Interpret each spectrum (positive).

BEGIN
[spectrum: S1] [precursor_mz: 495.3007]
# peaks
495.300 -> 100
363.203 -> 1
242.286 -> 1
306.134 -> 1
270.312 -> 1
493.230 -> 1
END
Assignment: Ion formula probably C33H39N2O2+. A better scan would help confirm this. RT = 9.8 min

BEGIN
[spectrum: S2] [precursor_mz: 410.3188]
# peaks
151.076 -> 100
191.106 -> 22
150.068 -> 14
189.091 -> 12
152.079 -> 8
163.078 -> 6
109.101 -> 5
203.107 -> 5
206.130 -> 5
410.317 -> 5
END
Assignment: Fragments with one fitting formula: 151.076 C9H11O2+, 109.101 C8H13+. Formula candidates: C24H45NO2P+ (score 0.21, explains 44%). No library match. RT = 9.9 min

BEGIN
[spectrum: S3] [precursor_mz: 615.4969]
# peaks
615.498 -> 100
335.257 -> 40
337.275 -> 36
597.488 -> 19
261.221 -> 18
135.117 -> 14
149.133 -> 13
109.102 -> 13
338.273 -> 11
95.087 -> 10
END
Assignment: The ion is C39H67O5+. A better scan would help confirm this. RT = 9.9 min

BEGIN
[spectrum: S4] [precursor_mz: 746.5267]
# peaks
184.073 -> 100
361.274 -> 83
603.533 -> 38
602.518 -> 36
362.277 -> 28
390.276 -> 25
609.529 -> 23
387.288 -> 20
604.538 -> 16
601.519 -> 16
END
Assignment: No formula scored well. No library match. RT = 9.9 min

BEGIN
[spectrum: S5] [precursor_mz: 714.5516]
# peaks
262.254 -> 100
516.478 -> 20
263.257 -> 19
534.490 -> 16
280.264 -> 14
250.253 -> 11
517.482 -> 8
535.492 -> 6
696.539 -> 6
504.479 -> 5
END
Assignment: A weak lead: HexCer 34:2;O3, C40H75NO9, [M+H]+. RT = 10.0 min.
Assigned peaks: 250.253: C17H32N+; 262.254: C18H32N+; 280.264: C18H34NO+; 504.479: C33H62NO2+; 516.478: C34H62NO2+; 534.490: C34H64NO3+

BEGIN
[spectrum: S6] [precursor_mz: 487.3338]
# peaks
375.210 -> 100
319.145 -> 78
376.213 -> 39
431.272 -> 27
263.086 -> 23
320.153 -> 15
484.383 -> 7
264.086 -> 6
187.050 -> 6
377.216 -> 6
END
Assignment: Ion C30H48O3P+, likely [M+H]+ of C30H47O3P; structure open. RT = 10.0 min

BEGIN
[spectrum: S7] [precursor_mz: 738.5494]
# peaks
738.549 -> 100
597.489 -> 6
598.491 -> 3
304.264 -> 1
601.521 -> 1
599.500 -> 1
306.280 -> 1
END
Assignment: Probably HexCer 34:1;O3, C40H77NO9, as [M+Na]+. This ion alone may not settle the call. RT = 10.1 min.
Assigned peaks: 304.264: C20H34NO+; 306.280: C20H36NO+; 601.521: C39H69O4+; 738.549: C40H77NNaO9+ (precursor)

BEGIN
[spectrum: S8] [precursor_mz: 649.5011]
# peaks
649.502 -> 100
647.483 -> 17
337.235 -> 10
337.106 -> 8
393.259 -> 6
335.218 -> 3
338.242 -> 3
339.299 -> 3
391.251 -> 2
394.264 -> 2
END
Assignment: Ion formula probably C37H70NaO7+. A better scan would help confirm this. RT = 10.4 min

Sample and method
Source given for the study: food metagenome
Acquired on: maXis
Extract: ethanol
Method: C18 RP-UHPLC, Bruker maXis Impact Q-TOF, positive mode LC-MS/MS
Material: food and beverage
Title: Global Foodomics dataset 3500
